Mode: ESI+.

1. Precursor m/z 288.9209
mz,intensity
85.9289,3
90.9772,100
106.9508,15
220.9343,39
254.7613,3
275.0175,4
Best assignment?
Likely inorganic or metal-containing ion. Confidence 0.80. RT = 0.7 min

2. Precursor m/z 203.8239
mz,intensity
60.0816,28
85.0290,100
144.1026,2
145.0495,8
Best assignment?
Formula: undetermined. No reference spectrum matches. RT = 1.2 min

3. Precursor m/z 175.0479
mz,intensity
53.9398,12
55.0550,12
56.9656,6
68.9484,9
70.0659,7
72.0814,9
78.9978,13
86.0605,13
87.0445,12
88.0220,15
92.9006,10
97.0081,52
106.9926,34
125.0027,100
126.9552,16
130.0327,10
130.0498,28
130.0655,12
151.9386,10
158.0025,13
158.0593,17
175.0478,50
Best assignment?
Tentative composition C7H8N2NaO2+. Another ion of the same compound would help confirm this. Much of the strong signal is not assigned to this ion. RT = 2.2 min

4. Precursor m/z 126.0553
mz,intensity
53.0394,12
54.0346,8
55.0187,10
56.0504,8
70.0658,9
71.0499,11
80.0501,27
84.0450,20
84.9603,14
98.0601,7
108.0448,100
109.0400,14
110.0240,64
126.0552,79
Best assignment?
C6H8NO2+; most likely C6H7NO2 as [M+H]+. No structure assigned. Confidence 0.90. RT = 4.3 min.
Assigned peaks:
- 53.0394 = C4H5+ loss of C2H3NO2
- 54.0346 = C3H4N+ loss of C3H4O2
- 55.0187 = C3H3O+ loss of C3H5NO
- 56.0504 = C3H6N+ loss of C3H2O2
- 70.0658 = C4H8N+ loss of C2O2
- 71.0499 = C4H7O+ loss of C2HNO
- 80.0501 = C5H6N+ loss of CH2O2
- 84.0450 = C4H6NO+ loss of C2H2O
- 98.0601 = C5H8NO+ loss of CO
- 108.0448 = C6H6NO+ loss of H2O
- 110.0240 = C5H4NO2+ loss of CH4
- 126.0552 = C6H8NO2+ precursor
Candidates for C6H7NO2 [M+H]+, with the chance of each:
- 4-Aminocatechol, Nc1ccc(O)c(O)c1: 18%
- 4-aminobenzene-1,3-diol, Nc1ccc(O)cc1O: 9%
- 3-iminocyclohexane-1,2-dione, N=C1CCCC(=O)C1=O: 5%
- 2-aminobenzene-1,3-diol, Nc1c(O)cccc1O: 5%
- aminohydroquinone, Nc1cc(O)ccc1O: 4%
- something else: 59%

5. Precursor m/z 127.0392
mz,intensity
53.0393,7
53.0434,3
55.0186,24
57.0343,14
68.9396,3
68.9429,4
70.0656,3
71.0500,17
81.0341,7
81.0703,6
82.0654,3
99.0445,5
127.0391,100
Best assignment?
Losses from the precursor: CO to 99.0445, CH2O2 to 81.0341, C2H2O3 to 53.0393. Fragments with one fitting formula: 99.0445 C5H7O2+, 81.0341 C5H5O+, 71.0500 C4H7O+, 57.0343 C3H5O+, 55.0186 C3H3O+, 53.0393 C4H5+. Formula: undetermined. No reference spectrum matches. RT = 5.4 min

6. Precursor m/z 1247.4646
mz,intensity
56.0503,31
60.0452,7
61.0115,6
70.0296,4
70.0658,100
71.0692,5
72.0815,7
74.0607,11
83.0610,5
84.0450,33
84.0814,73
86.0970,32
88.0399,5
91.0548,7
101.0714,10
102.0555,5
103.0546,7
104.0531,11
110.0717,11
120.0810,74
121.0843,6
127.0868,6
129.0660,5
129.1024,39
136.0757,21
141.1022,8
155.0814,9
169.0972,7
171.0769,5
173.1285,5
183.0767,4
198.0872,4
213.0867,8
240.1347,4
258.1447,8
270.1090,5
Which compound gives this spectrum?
Fragments with one fitting formula: 127.0868 C6H11N2O+, 120.0810 C8H10N+, 110.0717 C5H8N3+, 103.0546 C8H7+, 102.0555 C4H8NO2+, 101.0714 C4H9N2O+, 91.0548 C7H7+, 86.0970 C5H12N+, 84.0814 C5H10N+, 84.0450 C4H6NO+, 74.0607 C3H8NO+, 72.0815 C4H10N+, 70.0658 C4H8N+, 60.0452 C2H6NO+, 56.0503 C3H6N+. Often a marker: 120.0810 (phenylalanine immonium), 86.0970 (leucine or isoleucine immonium), 84.0814 (lysine or pipecolate immonium); isomers are possible. Formula: undetermined. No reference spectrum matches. RT = 5.6 min

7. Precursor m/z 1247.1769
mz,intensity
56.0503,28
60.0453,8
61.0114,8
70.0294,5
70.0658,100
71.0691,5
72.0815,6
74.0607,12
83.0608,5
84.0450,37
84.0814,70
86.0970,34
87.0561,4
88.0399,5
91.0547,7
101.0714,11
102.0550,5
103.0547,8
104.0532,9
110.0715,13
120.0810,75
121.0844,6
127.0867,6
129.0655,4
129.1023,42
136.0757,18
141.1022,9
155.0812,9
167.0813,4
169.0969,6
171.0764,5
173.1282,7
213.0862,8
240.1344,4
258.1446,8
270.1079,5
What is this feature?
Fragments with one fitting formula: 120.0810 C8H10N+, 110.0715 C5H8N3+, 103.0547 C8H7+, 101.0714 C4H9N2O+, 91.0547 C7H7+, 86.0970 C5H12N+, 84.0814 C5H10N+, 84.0450 C4H6NO+, 74.0607 C3H8NO+, 72.0815 C4H10N+, 70.0658 C4H8N+, 60.0453 C2H6NO+, 56.0503 C3H6N+. Often a marker: 120.0810 (phenylalanine immonium), 86.0970 (leucine or isoleucine immonium), 84.0814 (lysine or pipecolate immonium); isomers are possible. Formula: undetermined. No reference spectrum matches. RT = 5.6 min

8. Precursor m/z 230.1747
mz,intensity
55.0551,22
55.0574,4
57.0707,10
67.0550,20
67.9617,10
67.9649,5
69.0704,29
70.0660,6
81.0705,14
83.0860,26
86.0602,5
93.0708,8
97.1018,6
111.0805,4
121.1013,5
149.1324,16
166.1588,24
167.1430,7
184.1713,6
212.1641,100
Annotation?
C12H24NO3+; most likely C12H23NO3 as [M+H]+. No structure assigned. Confidence 0.95. RT = 6.0 min.
Assigned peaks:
- 55.0551 = C4H7+ loss of C8H17NO3
- 57.0707 = C4H9+ loss of C8H15NO3
- 67.0550 = C5H7+ loss of C7H17NO3
- 69.0704 = C5H9+ loss of C7H15NO3
- 70.0660 = C4H8N+ loss of C8H16O3
- 81.0705 = C6H9+ loss of C6H15NO3
- 83.0860 = C6H11+ loss of C6H13NO3
- 86.0602 = C4H8NO+ loss of C8H16O2
- 93.0708 = C7H9+ loss of C5H15NO3
- 97.1018 = C7H13+ loss of C5H11NO3
- 111.0805 = C7H11O+ loss of C5H13NO2
- 121.1013 = C9H13+ loss of C3H11NO3
- 149.1324 = C11H17+ loss of CH7NO3
- 166.1588 = C11H20N+ loss of CH2O2 + H2O
- 167.1430 = C11H19O+ loss of CH5NO2
- 184.1713 = C11H22NO+ loss of CH2O2

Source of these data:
Sample origin: Mus musculus
Acquired on: Q Exactive
Preparation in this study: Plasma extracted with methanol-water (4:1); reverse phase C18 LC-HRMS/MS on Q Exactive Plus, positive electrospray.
Treatment: control diet
Method: C18 positive, Q Exactive Plus
Strain: C57Bl/6j
Extract: methanol-water (4:1)
Material: blood plasma
Health: healthy
Title: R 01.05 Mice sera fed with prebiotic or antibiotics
